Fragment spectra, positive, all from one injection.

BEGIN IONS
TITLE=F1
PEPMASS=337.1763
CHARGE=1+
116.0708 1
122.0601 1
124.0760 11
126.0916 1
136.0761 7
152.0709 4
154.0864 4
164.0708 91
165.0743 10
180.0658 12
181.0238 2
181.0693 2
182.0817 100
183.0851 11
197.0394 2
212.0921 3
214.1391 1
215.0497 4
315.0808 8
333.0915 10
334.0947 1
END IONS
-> Likely formula C17H24N2O5 ([M+H]+, ion C17H25N2O5+). A better scan would help confirm this. Estimated probability 0.76. It comes off at 3.0 min.
Peaks:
124.0760 C7H10NO+
136.0761 C8H10NO+
154.0864 C8H12NO2+
164.0708 C9H10NO2+
180.0658 C9H10NO3+
182.0817 C9H12NO3+

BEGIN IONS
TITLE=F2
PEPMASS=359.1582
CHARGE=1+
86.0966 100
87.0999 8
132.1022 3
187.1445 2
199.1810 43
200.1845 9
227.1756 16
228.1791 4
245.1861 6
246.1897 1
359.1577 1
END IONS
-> Likely formula C17H24N2O5 ([M+Na]+, ion C17H24N2NaO5+). Estimated probability 0.75. It comes off at 3.0 min.
Peaks:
86.0966 C5H12N+
359.1577 C17H24N2NaO5+ precursor

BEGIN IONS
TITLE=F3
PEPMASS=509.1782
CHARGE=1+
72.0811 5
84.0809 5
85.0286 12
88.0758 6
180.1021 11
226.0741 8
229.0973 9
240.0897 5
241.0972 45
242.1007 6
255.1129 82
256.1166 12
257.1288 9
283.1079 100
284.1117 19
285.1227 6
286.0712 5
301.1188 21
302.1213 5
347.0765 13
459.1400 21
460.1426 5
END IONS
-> Low-mass fragments fit 88.0758 C4H10NO+, 85.0286 C4H5O2+. Candidate ion formulas, none certain: C23H29N2O11+ (score 0.20, explains 100%). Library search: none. It comes off at 3.0 min.

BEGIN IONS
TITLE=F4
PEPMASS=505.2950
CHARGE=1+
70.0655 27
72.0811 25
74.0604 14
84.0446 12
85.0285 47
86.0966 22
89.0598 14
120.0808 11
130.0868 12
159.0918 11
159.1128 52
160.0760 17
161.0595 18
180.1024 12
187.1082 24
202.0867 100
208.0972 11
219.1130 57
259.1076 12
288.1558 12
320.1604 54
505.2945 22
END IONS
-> Low-mass fragments fit 159.0918 C10H11N2+, 130.0868 C6H12NO2+, 120.0808 C8H10N+, 89.0598 C4H9O2+, 86.0966 C5H12N+, 85.0285 C4H5O2+, 84.0446 C4H6NO+, 74.0604 C3H8NO+, 72.0811 C4H10N+, 70.0655 C4H8N+. Commonly read as 86.0966 (leucine or isoleucine immonium), 70.0655 (proline immonium), though other structures fit. No confident formula. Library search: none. It comes off at 3.0 min.

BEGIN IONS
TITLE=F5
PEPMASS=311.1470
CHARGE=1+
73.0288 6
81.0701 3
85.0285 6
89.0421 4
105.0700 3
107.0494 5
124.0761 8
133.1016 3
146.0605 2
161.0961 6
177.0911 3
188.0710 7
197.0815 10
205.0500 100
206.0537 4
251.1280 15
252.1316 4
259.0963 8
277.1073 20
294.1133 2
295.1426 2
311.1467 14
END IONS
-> Composition C14H24NaO6+; not identified further. Another ion of the same compound would help confirm this. Much of the strong signal is not assigned to this ion. It comes off at 3.0 min.

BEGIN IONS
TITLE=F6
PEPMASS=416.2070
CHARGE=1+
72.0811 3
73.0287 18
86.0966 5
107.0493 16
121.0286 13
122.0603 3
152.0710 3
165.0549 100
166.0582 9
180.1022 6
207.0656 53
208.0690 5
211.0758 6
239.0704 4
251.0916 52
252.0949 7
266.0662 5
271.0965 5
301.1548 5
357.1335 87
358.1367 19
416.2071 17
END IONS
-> Best ion formula, uncertain: C23H30NO6+. Estimated probability 0.55. It comes off at 3.0 min.
Peaks:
73.0287 C3H5O2+
86.0966 C5H12N+
107.0493 C7H7O+
121.0286 C7H5O2+
165.0549 C9H9O3+
180.1022 C10H14NO2+
207.0656 C11H11O4+
211.0758 C14H11O2+
239.0704 C15H11O3+
251.0916 C13H15O5+
266.0662 C12H12NO6+
271.0965 C16H15O4+
357.1335 C20H21O6+
416.2071 C23H30NO6+ precursor

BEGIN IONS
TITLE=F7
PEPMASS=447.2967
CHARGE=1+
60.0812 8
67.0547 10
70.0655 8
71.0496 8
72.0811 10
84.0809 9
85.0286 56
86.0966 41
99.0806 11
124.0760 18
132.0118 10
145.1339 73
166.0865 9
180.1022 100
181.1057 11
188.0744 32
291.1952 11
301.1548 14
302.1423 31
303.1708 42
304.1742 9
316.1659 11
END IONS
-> Low-mass fragments fit 145.1339 C7H17N2O+, 124.0760 C7H10NO+, 99.0806 C6H11O+, 86.0966 C5H12N+, 85.0286 C4H5O2+, 84.0809 C5H10N+, 72.0811 C4H10N+, 71.0496 C4H7O+, 70.0655 C4H8N+, 67.0547 C5H7+, 60.0812 C3H10N+. Commonly read as 86.0966 (leucine or isoleucine immonium), 85.0286 (the acylcarnitine marker), though other structures fit. Candidate ion formulas, none certain: C24H39N4O4+ (score 0.09, explains 81%). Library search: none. It comes off at 3.1 min.

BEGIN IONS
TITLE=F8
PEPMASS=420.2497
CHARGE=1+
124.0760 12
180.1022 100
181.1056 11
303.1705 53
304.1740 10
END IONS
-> Best ion formula, uncertain: C22H34N3O5+. A better scan would help confirm this. Estimated probability 0.74. It comes off at 3.1 min.
Peaks:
124.0760 C7H10NO+
180.1022 C10H14NO2+
303.1705 C17H23N2O3+

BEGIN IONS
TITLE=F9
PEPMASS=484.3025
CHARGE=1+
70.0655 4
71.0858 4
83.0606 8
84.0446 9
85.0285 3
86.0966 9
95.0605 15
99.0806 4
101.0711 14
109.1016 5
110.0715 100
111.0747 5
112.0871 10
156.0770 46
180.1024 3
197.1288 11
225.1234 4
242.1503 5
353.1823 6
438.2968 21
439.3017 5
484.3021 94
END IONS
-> Best ion formula, uncertain: C24H42N3O7+. Estimated probability 0.54. It comes off at 3.1 min.
Peaks:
83.0606 C4H7N2+
84.0446 C4H6NO+
86.0966 C5H12N+
95.0605 C5H7N2+
99.0806 C6H11O+
101.0711 C4H9N2O+
109.1016 C8H13+
110.0715 C5H8N3+
112.0871 C5H10N3+
156.0770 C6H10N3O2+
197.1288 C10H17N2O2+
225.1234 C11H17N2O3+
242.1503 C11H20N3O3+
438.2968 C23H40N3O5+
484.3021 C24H42N3O7+ precursor

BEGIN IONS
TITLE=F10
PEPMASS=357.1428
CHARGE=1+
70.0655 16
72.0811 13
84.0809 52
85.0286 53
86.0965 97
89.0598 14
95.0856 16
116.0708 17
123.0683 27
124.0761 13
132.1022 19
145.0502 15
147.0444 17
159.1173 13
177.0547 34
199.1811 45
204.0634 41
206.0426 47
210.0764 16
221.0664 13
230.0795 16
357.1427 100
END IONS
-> Low-mass fragments fit 159.1173 C12H15+, 132.1022 C6H14NO2+, 124.0761 C7H10NO+, 116.0708 C5H10NO2+, 95.0856 C7H11+, 89.0598 C4H9O2+, 86.0965 C5H12N+, 85.0286 C4H5O2+, 84.0809 C5H10N+, 72.0811 C4H10N+, 70.0655 C4H8N+. Commonly read as 86.0965 (leucine or isoleucine immonium), 84.0809 (lysine or pipecolate immonium), 70.0655 (proline immonium), though other structures fit. Candidate ion formulas, none certain: C12H26N2O8P+ (score 0.14, explains 100%). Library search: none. It comes off at 3.1 min.

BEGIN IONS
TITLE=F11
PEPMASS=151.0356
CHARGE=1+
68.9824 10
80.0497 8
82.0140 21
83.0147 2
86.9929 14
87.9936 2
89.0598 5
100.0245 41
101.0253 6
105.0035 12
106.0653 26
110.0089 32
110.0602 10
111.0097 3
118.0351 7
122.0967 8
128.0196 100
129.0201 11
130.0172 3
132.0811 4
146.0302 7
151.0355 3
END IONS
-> Probably not a sample metabolite as such: magnesium adduct ion, MgC5H7N2O2+. Estimated probability 0.79. It comes off at 3.1 min.

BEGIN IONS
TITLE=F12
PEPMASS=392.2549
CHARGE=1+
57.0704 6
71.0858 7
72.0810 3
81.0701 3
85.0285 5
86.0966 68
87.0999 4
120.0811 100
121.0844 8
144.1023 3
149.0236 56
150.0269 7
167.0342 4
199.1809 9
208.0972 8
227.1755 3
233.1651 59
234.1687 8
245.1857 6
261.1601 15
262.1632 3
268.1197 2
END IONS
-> Tentatively Leu-Phe-Ile, CCC(C)C(NC(=O)C(Cc1ccccc1)NC(=O)C(N)CC(C)C)C(=O)O or a related isomer (C21H33N3O4, [M+H]+). Estimated probability 0.53. It comes off at 3.1 min.
Chance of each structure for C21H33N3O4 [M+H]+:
0.09 Ile-Phe-Ile, CCC(C)C(N)C(=O)NC(Cc1ccccc1)C(=O)NC(C(=O)O)C(C)CC
0.07 Leu-Phe-Ile, CCC(C)C(NC(=O)C(Cc1ccccc1)NC(=O)C(N)CC(C)C)C(=O)O
0.05 Leu-Phe-Leu, CC(C)CC(N)C(=O)NC(Cc1ccccc1)C(=O)NC(CC(C)C)C(=O)O
0.03 Ile-Phe-Leu, CCC(C)C(N)C(=O)NC(Cc1ccccc1)C(=O)NC(CC(C)C)C(=O)O
0.76 something else
Peaks:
57.0704 C4H9+
71.0858 C5H11+
85.0285 C4H5O2+
86.0966 C5H12N+
120.0811 C8H10N+
149.0236 C8H5O3+
167.0342 C8H7O4+
199.1809 C11H23N2O+
208.0972 C11H14NO3+
233.1651 C14H21N2O+
245.1857 C12H25N2O3+
261.1601 C15H21N2O2+

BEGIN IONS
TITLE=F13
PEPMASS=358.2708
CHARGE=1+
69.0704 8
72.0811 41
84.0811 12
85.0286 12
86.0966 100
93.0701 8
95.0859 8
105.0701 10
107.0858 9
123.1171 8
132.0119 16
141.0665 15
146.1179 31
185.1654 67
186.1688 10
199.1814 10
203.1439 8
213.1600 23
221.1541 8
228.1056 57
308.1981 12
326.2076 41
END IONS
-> Best ion formula, uncertain: C18H36N3O4+. Estimated probability 0.86. It comes off at 3.2 min.
Chance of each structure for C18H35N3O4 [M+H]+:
0.06 Ile-Ile-Ile, CCC(C)C(N)C(=O)NC(C(=O)NC(C(=O)O)C(C)CC)C(C)CC
0.04 CCC(C)C(N)C(=O)NC(C(=O)NC(CC(C)C)C(=O)OC)C(C)C (in silico)
0.03 CCC(C)C(NC(=O)C(NC(=O)C(N)CC(C)C)C(C)C)C(=O)OC (in silico)
0.87 something else
Peaks:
69.0704 C5H9+
72.0811 C4H10N+
84.0811 C5H10N+
85.0286 C4H5O2+
86.0966 C5H12N+
93.0701 C7H9+
95.0859 C7H11+
105.0701 C8H9+
107.0858 C8H11+
123.1171 C9H15+
141.0665 C6H9N2O2+
146.1179 C7H16NO2+
185.1654 C10H21N2O+
199.1814 C11H23N2O+
213.1600 C11H21N2O2+

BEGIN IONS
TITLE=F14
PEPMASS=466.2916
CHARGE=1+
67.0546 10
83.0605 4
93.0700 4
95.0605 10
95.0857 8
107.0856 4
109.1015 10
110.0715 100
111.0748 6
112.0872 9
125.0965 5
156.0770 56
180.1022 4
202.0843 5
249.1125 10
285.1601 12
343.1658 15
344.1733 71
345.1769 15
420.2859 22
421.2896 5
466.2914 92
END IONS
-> Likely formula C24H39N3O6 ([M+H]+, ion C24H40N3O6+). Likely class: Carboxylic acids and derivatives. A better scan would help confirm this. Estimated probability 0.74. It comes off at 3.2 min.
Peaks:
67.0546 C5H7+
93.0700 C7H9+
95.0605 C5H7N2+
95.0857 C7H11+
109.1015 C8H13+
110.0715 C5H8N3+
112.0872 C5H10N3+
125.0965 C8H13O+
156.0770 C6H10N3O2+
249.1125 C14H17O4+
420.2859 C23H38N3O4+
466.2914 C24H40N3O6+ precursor

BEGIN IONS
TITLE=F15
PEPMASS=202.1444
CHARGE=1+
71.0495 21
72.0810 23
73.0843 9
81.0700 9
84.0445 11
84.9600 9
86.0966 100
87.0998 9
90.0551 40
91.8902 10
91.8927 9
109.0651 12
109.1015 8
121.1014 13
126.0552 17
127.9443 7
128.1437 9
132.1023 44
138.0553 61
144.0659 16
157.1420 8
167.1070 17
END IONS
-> Likely formula C10H19NO3 ([M+H]+, ion C10H20NO3+). Likely class: Carboxylic acids and derivatives. Estimated probability 0.76. It comes off at 3.2 min.
Chance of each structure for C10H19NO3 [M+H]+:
0.14 C4:0 N-Acyl Leucine, CCCC(=O)NC(CC(C)C)C(=O)O
0.05 2-(butanoylamino)hexanoic acid, CCCCC(NC(=O)CCC)C(=O)O
0.81 something else
Peaks:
71.0495 C4H7O+
72.0810 C4H10N+
81.0700 C6H9+
84.0445 C4H6NO+
86.0966 C5H12N+
90.0551 C3H8NO2+
109.0651 C7H9O+
109.1015 C8H13+
121.1014 C9H13+
128.1437 C8H18N+
132.1023 C6H14NO2+
144.0659 C6H10NO3+
167.1070 C10H15O2+

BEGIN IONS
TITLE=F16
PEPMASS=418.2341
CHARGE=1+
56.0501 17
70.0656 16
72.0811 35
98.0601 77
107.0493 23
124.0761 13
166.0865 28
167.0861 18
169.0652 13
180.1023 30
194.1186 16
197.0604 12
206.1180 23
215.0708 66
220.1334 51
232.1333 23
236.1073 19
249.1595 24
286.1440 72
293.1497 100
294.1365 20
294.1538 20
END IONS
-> Candidate ion formulas, none certain: C22H32N3O5+ (score 0.61, explains 88%). If right, neutral C22H31N3O5, [M+H]+. If C22H32N3O5+: fragments: 293.1497 C15H21N2O4+, 286.1440 C17H20NO3+, 249.1595 C14H21N2O2+, 232.1333 C14H18NO2+, 220.1334 C13H18NO2+, 215.0708 C13H11O3+, 206.1180 C12H16NO2+, 197.0604 C13H9O2+, 194.1186 C11H16NO2+, 180.1023 C10H14NO2+, 169.0652 C12H9O+, 167.0861 C13H11+, 166.0865 C9H12NO2+, 124.0761 C7H10NO+, 107.0493 C7H7O+, 98.0601 C5H8NO+, 72.0811 C4H10N+, 70.0656 C4H8N+, 56.0501 C3H6N+. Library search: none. It comes off at 3.2 min.

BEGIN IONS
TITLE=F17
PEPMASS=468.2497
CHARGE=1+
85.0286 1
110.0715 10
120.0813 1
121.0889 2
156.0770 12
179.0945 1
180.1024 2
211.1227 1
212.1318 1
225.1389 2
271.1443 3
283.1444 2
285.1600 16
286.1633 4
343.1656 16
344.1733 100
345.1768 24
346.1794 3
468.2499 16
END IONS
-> Low-mass fragments fit 156.0770 C6H10N3O2+, 110.0715 C5H8N3+. No confident formula. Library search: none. It comes off at 3.2 min.

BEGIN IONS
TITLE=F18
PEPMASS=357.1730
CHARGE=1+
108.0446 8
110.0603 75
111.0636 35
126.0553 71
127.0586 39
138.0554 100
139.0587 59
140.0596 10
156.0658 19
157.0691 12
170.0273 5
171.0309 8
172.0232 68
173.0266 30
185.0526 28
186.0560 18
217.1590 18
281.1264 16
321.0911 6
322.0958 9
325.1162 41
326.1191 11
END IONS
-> Best ion formula, uncertain: C21H26ClN2O+. A better scan would help confirm this. It comes off at 3.2 min.

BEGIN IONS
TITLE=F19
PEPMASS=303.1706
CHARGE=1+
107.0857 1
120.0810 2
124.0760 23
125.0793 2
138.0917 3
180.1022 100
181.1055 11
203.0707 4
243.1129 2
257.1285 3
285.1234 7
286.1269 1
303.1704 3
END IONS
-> Best ion formula, uncertain: C17H23N2O3+. Estimated probability 0.53. It comes off at 3.3 min.
Peaks:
124.0760 C7H10NO+
180.1022 C10H14NO2+
303.1704 C17H23N2O3+ precursor

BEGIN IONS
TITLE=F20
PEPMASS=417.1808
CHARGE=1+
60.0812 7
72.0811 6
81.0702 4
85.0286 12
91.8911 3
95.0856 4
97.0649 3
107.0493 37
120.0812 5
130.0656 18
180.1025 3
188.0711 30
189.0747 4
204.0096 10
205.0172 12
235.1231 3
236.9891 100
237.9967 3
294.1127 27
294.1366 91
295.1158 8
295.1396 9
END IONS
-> Best ion formula, uncertain: C25H25N2O4+. Estimated probability 0.68. It comes off at 3.3 min.
Peaks:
60.0812 C3H10N+
72.0811 C4H10N+
81.0702 C6H9+
85.0286 C4H5O2+
107.0493 C7H7O+
120.0812 C8H10N+
130.0656 C9H8N+
188.0711 C11H10NO2+
294.1127 C18H16NO3+
294.1366 C18H18N2O2+•

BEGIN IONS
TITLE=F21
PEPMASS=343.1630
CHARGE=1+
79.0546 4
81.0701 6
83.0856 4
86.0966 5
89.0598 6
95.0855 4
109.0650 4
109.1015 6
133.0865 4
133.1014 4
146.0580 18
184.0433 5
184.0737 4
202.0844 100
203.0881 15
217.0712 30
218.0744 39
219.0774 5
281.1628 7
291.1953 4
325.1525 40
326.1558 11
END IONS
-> Likely formula C17H24N2O4 ([M+Na]+, ion C17H24N2NaO4+). Estimated probability 0.71. It comes off at 3.3 min.
Peaks:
81.0701 C6H9+
83.0856 C6H11+
86.0966 C5H12N+
95.0855 C7H11+
109.0650 C7H9O+
109.1015 C8H13+
146.0580 C7H9NNaO+
202.0844 C10H13NNaO2+
217.0712 C10H12NNaO3+•
281.1628 C16H22N2NaO+
325.1525 C17H22N2NaO3+

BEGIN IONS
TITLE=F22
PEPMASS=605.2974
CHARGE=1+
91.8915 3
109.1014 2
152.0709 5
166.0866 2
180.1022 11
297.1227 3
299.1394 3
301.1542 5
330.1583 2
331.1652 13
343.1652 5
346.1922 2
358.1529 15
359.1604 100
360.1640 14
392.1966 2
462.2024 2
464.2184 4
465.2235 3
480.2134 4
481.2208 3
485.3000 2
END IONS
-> Best ion formula, uncertain: C33H41N4O7+. A better scan would help confirm this. Estimated probability 0.65. It comes off at 3.3 min.
Peaks:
152.0709 C8H10NO2+
180.1022 C10H14NO2+
301.1542 C17H21N2O3+
331.1652 C18H23N2O4+
343.1652 C19H23N2O4+
358.1529 C19H22N2O5+•
359.1604 C19H23N2O5+
464.2184 C26H30N3O5+

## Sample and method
Organism or sample type: Homo sapiens
Instrument: Q Exactive
Preparation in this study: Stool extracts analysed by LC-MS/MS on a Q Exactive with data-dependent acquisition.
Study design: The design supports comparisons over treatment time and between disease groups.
Clinical group: inflammatory bowel disease
Time: week 0
Material: feces
Project: Untargeted Metabolomics Samples UCSD
